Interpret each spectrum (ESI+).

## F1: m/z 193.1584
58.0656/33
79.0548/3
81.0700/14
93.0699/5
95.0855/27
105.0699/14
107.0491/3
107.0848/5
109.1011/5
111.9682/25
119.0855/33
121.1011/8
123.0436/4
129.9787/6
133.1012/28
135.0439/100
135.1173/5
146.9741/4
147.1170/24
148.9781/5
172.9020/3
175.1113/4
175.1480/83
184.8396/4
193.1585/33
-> Likely formula C13H20O ([M+H]+, ion C13H21O+). Confidence 0.73. Retention 369 s.
Assigned peaks: 193.1585 = precursor; 175.1480 = C13H19+ loss of H2O; 147.1170 = C11H15+ loss of C2H6O; 135.1173 = C10H15+ loss of C3H6O; 133.1012 = C10H13+ loss of C3H8O; 121.1011 = C9H13+ loss of C4H8O; 119.0855 = C9H11+ loss of C4H10O; 109.1011 = C8H13+ loss of C5H8O; 107.0848 = C8H11+ loss of C5H10O; 105.0699 = C8H9+ loss of C5H12O; 95.0855 = C7H11+ loss of C6H10O; 93.0699 = C7H9+; 81.0700 = C6H9+
Ranked candidates for C13H20O [M+H]+: Ionone, CC(=O)C=CC1C(C)=CCCC1(C)C (18%); other (82%)

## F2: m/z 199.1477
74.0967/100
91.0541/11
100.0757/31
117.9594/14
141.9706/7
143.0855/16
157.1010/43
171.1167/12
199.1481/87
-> Best ion formula, uncertain: C15H19+. Retention 369 s.

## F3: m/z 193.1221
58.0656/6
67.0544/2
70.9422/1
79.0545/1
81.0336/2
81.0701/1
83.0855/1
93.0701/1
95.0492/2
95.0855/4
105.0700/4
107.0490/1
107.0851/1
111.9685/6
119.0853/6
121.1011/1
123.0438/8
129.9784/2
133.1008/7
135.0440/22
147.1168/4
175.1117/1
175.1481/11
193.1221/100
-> Likely formula C12H16O2 ([M+H]+, ion C12H17O2+). Confidence 0.85. Retention 371 s.
Assigned peaks: 193.1221 = precursor; 147.1168 = C11H15+ loss of CH2O2; 135.0440 = C8H7O2+ loss of C4H10; 133.1008 = C10H13+ loss of C2H4O2; 123.0438 = C7H7O2+ loss of C5H10; 121.1011 = C9H13+ loss of C3H4O2; 119.0853 = C9H11+ loss of C3H6O2; 107.0851 = C8H11+ loss of C4H6O2; 107.0490 = C7H7O+ loss of C5H10O; 105.0700 = C8H9+ loss of C4H8O2; 95.0855 = C7H11+ loss of C5H6O2; 95.0492 = C6H7O+ loss of C6H10O; 93.0701 = C7H9+; 83.0855 = C6H11+; 81.0701 = C6H9+; 81.0336 = C5H5O+; 79.0545 = C6H7+; 67.0544 = C5H7+

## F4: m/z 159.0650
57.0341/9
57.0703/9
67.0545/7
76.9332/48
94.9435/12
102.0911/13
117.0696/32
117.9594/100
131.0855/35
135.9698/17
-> Likely inorganic or metal-containing ion. A better scan would help confirm this. Confidence 0.78. Retention 373 s.

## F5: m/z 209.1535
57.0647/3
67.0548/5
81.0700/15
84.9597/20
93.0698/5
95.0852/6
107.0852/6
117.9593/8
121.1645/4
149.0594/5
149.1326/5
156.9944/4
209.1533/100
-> Composition C13H21O2+; not identified further. Retention 375 s.

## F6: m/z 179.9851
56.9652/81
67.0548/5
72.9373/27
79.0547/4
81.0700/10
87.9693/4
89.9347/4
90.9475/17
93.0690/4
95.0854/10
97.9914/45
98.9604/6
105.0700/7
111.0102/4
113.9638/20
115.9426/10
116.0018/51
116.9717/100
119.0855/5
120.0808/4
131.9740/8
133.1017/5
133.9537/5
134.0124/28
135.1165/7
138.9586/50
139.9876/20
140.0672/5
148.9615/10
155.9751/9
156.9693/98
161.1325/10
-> Likely inorganic or metal-containing ion. Confidence 0.80. Retention 375 s.

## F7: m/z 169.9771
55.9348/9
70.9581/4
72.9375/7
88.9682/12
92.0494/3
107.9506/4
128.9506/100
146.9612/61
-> Likely inorganic or metal-containing ion. Confidence 0.80. Retention 377 s.

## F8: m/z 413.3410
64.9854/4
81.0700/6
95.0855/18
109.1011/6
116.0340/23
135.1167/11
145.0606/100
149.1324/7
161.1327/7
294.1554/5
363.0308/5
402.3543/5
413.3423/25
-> Composition C28H45O2+; not identified further. A better scan would help confirm this. Much of the strong signal is not assigned to this ion. Retention 378 s.

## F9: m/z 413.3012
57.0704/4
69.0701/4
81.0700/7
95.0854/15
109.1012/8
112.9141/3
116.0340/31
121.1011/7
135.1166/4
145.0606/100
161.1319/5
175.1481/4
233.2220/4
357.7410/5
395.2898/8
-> Likely formula C22H40N2O5 ([M+H]+, ion C22H41N2O5+). Class: Carboxylic acids and derivatives. A better scan would help confirm this. Confidence 0.72. Retention 378 s.
Assigned peaks: 395.2898 = C22H39N2O4+ loss of H2O; 233.2220 = C12H29N2O2+; 175.1481 = C13H19+; 161.1319 = C12H17+; 145.0606 = C5H9N2O3+; 121.1011 = C9H13+; 116.0340 = C4H6NO3+; 109.1012 = C8H13+; 95.0854 = C7H11+; 81.0700 = C6H9+

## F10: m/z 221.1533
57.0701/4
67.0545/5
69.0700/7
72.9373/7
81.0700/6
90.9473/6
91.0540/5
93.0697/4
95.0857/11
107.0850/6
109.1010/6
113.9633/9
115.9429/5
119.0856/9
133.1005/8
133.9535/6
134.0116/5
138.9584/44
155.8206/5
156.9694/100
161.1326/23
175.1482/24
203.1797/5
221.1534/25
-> Best ion formula, uncertain: C14H21O2+. Much of the strong signal is not assigned to this ion. Retention 380 s.

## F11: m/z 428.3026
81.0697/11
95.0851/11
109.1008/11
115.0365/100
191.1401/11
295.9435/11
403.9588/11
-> By mass alone: 109.1008 C8H13+, 95.0851 C7H11+, 81.0697 C6H9+. Formula: undetermined. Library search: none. Retention 381 s.

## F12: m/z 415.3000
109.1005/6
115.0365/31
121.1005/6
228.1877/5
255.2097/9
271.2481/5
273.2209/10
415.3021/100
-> By mass alone: 121.1005 C9H13+, 109.1005 C8H13+. Formula: undetermined. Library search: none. Retention 383 s.

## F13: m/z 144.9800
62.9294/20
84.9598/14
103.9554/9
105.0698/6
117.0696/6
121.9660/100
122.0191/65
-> Likely inorganic or metal-containing ion. Confidence 0.80. Retention 383 s.

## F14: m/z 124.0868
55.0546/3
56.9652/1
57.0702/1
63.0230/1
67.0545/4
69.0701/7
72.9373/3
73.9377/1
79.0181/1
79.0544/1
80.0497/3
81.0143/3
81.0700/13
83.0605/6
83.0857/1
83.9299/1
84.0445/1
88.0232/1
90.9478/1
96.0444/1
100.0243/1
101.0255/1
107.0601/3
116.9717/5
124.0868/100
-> Composition C6H10N3+; not identified further. Retention 387 s.

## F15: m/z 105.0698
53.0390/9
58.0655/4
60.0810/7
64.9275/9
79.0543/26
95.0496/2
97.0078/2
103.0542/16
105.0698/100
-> Composition C8H9+; not identified further. Retention 387 s.

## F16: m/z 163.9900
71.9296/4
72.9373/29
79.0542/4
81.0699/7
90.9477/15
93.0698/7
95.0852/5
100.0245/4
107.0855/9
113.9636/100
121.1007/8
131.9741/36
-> Likely inorganic or metal-containing ion. Confidence 0.80. Retention 387 s.

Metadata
Organism: Mus musculus
Acquired on: Q Exactive
Run details: treatment: MV; method: C18 reverse phase, positive mode, Q Exactive; strain: C57BL/6N; sleep: sleep deprivation; latitude and longitude as deposited: 42.06 N, 87.67 W; extract: methanol-water (1:1); material: stool; time: post stress
Data set: ONR Primary - Stool
MassIVE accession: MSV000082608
